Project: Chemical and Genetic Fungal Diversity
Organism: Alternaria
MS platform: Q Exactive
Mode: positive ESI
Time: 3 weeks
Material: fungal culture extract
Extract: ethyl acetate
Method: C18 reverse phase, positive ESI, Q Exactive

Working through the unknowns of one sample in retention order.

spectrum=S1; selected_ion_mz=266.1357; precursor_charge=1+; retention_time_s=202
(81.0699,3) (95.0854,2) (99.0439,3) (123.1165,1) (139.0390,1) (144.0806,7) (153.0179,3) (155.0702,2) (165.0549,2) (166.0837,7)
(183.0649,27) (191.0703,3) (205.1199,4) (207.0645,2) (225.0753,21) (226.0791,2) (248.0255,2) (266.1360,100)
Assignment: Fragment formulas: 183.0649 C9H11O4+, 144.0806 C10H10N+. Ion formula probably C12H21NNaO4+.

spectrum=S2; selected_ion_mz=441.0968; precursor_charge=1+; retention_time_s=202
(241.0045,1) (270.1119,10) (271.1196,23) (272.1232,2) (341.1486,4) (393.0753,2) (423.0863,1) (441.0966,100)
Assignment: Candidate ion formulas, none certain: C20H23Cl2N2O5+ (90% of fragment height).

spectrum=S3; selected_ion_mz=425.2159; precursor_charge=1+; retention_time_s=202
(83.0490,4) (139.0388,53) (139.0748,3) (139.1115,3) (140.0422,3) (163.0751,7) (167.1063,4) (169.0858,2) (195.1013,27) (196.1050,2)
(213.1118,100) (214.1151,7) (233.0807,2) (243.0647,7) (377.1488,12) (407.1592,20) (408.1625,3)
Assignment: Fragment formulas: 213.1118 C11H17O4+, 195.1013 C11H15O3+, 167.1063 C10H15O2+, 163.0751 C10H11O2+, 139.0388 C7H7O3+, 83.0490 C5H7O+. Ion formula probably C22H33O8+.

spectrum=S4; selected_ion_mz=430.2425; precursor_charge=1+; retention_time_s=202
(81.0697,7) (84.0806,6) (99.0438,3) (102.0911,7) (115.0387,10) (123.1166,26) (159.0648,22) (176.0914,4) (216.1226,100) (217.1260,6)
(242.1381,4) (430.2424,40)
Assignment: [M+H]+ of C21H35NO8, probably COC(=O)CCC(=O)OCCN1C(C)(C)CC(OC(=O)CCC(=O)OC)CC1(C)C.
Ranked candidates for C21H35NO8 [M+H]+: COC(=O)CCC(=O)OCCN1C(C)(C)CC(OC(=O)CCC(=O)OC)CC1(C)C (78%); other (22%)

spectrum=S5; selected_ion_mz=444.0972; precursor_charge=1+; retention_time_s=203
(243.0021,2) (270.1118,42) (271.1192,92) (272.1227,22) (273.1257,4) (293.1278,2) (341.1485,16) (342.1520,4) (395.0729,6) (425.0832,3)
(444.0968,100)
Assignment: [M+H]+ of C21H19Cl2N5O2, probably CC(Oc1ccc2[nH]nc(C=Cc3cnn(CCO)c3)c2c1)c1c(Cl)cncc1Cl.
Ranked candidates for C21H19Cl2N5O2 [M+H]+: CC(Oc1ccc2[nH]nc(C=Cc3cnn(CCO)c3)c2c1)c1c(Cl)cncc1Cl (72%); other (28%)

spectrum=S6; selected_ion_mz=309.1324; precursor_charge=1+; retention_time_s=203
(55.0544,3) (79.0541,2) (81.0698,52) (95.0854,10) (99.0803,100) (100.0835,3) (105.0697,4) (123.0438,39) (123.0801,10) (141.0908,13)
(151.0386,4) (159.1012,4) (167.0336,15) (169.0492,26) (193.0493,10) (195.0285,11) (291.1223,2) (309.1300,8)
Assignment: Fragment formulas: 169.0492 C8H9O4+, 167.0336 C8H7O4+, 141.0908 C8H13O2+, 123.0438 C7H7O2+, 99.0803 C6H11O+, 81.0698 C6H9+. [M+H]+ of C16H20O6; best candidate, uncertain: 11-Hydroxycurvularin, CC1CCCC(O)CC(=O)c2c(O)cc(O)cc2CC(=O)O1.
Ranked candidates for C16H20O6 [M+H]+: 11-Hydroxycurvularin, CC1CCCC(O)CC(=O)c2c(O)cc(O)cc2CC(=O)O1 (68%); Curvulone C, CC1CCCC(CC(=O)c2c(O)cc(O)cc2CC(=O)O)O1 (9%); Sumalactone D, CC(O)C1CCCCC(=O)c2c(O)cc(O)cc2CC(=O)O1 (4%); other (19%)

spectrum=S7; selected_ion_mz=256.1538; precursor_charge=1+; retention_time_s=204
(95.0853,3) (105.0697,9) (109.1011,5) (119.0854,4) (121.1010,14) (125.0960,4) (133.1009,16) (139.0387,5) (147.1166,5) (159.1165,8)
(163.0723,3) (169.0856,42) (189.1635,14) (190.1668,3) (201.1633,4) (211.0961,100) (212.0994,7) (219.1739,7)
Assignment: Main product ions: 211.0961 C11H15O4+, 169.0856 C9H13O3+, 159.1165 C12H15+, 133.1009 C10H13+, 121.1010 C9H13+, 105.0697 C8H9+. Ion formula probably C13H22NO4+.

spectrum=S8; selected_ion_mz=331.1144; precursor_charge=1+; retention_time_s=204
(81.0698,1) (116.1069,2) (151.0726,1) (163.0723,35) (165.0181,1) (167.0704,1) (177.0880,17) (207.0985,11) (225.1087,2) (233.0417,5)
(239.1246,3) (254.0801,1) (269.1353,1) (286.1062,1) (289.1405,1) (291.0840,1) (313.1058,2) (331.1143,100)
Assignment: C16H20NaO6+; most likely C16H20O6 as [M+Na]+. No structure assigned.
Ranked candidates for C16H20O6 [M+Na]+: 11-Hydroxycurvularin, CC1CCCC(O)CC(=O)c2c(O)cc(O)cc2CC(=O)O1 (18%); Curvulone C, CC1CCCC(CC(=O)c2c(O)cc(O)cc2CC(=O)O)O1 (3%); other (79%)

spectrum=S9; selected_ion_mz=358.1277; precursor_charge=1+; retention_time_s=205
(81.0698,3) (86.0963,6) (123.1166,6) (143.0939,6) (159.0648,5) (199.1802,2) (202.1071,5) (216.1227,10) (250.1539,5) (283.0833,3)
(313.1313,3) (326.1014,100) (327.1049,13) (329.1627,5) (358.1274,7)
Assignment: Assigned ions: 326.1014 C18H16NO5+, 123.1166 C9H15+, 86.0963 C5H12N+. Ion formula probably C19H20NO6+.

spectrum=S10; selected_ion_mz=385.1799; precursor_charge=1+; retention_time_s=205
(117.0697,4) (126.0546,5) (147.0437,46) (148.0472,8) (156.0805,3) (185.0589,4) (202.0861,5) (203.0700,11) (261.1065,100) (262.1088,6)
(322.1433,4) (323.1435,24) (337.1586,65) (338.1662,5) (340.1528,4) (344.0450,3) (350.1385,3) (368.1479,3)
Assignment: Peaks explained: 337.1586 C12H22N6NaO4+, 323.1435 C11H20N6NaO4+, 147.0437 C9H7O2+, 126.0546 C6H8NO2+. Ion formula probably C13H26N6NaO6+.
Ranked candidates for C13H26N6O6 [M+Na]+: COCN(COC)c1nc(N(CO)CO)nc(N(COC)COC)n1 (32%); COCN(CO)c1nc(N(CO)COC)nc(N(COC)COC)n1 (12%); other (56%)

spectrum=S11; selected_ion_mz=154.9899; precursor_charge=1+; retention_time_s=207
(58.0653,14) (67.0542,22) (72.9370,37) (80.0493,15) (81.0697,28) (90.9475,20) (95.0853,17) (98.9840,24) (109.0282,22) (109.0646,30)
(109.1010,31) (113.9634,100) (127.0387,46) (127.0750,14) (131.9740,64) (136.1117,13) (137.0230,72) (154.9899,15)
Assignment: Probably not a sample metabolite as such: iron adduct ion, FeC4H7N2O+.

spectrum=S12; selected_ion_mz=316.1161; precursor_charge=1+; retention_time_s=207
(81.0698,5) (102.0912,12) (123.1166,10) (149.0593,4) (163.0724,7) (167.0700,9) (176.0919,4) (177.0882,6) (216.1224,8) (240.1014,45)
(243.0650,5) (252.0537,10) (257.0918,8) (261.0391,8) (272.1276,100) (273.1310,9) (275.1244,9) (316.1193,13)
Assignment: Candidate ion formulas, none certain: C17H18NO5+ (58% of fragment height). The first would be C17H17NO5 as [M+H]+. Mass differences fit CO2 to 272.1276. By mass alone: 123.1166 C9H15+, 102.0912 C5H12NO+, 81.0698 C6H9+.

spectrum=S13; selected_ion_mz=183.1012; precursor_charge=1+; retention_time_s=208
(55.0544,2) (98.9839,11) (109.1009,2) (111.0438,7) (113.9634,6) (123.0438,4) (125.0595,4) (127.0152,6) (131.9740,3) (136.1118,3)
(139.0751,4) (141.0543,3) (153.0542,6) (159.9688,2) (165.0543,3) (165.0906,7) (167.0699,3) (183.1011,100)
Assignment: Peaks explained: 165.0906 C10H13O2+, 111.0438 C6H7O2+. Ion formula C10H15O3+; adduct and structure open.

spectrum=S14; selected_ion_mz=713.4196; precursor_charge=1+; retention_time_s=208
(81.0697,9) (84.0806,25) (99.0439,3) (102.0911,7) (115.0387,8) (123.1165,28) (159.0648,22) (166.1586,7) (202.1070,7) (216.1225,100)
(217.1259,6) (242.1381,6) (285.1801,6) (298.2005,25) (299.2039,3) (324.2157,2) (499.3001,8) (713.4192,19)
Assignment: Ion formula probably C36H61N2O12+.

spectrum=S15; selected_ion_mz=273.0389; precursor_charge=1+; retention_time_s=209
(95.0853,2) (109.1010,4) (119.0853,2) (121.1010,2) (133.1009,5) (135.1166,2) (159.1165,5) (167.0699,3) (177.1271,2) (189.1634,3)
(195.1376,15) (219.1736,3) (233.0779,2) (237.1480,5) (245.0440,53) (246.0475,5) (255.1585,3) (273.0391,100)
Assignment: C14H9O6+; most likely C14H8O6 as [M+H]+. No structure assigned.
Ranked candidates for C14H8O6 [M+H]+: 1,4,5,8-tetrahydroxyanthraquinone, O=C1c2c(O)ccc(O)c2C(=O)c2c(O)ccc(O)c21 (10%); Canarione, Cc1cc(=O)c2c(O)c3c(cc2o1)C(=O)C(=O)CC3=O (5%); other (85%)
